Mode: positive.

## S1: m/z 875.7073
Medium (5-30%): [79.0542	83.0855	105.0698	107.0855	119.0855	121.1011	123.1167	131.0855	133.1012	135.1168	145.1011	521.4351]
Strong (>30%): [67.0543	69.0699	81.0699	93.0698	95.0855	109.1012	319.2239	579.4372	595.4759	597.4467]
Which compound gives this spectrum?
By mass alone: 145.1011 C11H13+, 135.1168 C10H15+, 133.1012 C10H13+, 131.0855 C10H11+, 123.1167 C9H15+, 119.0855 C9H11+, 109.1012 C8H13+, 107.0855 C8H11+, 105.0698 C8H9+, 95.0855 C7H11+, 93.0698 C7H9+, 83.0855 C6H11+, 81.0699 C6H9+, 79.0542 C6H7+, 69.0699 C5H9+, 67.0543 C5H7+. tR 721 s.

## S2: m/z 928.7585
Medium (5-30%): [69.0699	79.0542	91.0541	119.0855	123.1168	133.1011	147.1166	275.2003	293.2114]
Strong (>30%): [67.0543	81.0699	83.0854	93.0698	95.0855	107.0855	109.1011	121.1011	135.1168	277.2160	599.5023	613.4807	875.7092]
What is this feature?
Ion formula probably C57H102NO8+. (p = 0.88). tR 721 s.
Assigned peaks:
875.7092 = C57H95O6+ (loss of 2 H2O + NH3)
613.4807 = C39H65O5+
599.5023 = C39H67O4+
293.2114 = C18H29O3+
277.2160 = C18H29O2+
275.2003 = C18H27O2+
147.1166 = C11H15+
135.1168 = C10H15+
133.1011 = C10H13+
123.1168 = C9H15+
119.0855 = C9H11+
109.1011 = C8H13+
107.0855 = C8H11+
95.0855 = C7H11+
93.0698 = C7H9+
91.0541 = C7H7+
83.0854 = C6H11+
81.0699 = C6H9+
79.0542 = C6H7+
69.0699 = C5H9+
67.0543 = C5H7+

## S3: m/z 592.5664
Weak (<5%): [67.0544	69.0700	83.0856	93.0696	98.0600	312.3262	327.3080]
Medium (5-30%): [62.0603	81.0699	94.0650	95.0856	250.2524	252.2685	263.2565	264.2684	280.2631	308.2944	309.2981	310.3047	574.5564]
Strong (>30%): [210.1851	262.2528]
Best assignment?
A weak lead: Cer 38:2;O2, C38H73NO3, [M+H]+. (p = 0.63). tR 722 s.
Assigned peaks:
574.5564 = C38H72NO2+ (loss of H2O)
308.2944 = C20H38NO+
280.2631 = C18H34NO+
264.2684 = C18H34N+
262.2528 = C18H32N+
252.2685 = C17H34N+
250.2524 = C17H32N+
210.1851 = C13H24NO+
95.0856 = C7H11+
94.0650 = C6H8N+
81.0699 = C6H9+
69.0700 = C5H9+
67.0544 = C5H7+
62.0603 = C2H8NO+

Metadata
Organism: Alternaria
Acquired on: Q Exactive
Preparation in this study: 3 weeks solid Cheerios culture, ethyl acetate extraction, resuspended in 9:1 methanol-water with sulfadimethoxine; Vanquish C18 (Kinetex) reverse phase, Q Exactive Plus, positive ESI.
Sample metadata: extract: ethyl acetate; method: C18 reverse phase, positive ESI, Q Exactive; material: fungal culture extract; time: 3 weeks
Dataset: Chemical and Genetic Fungal Diversity
Repository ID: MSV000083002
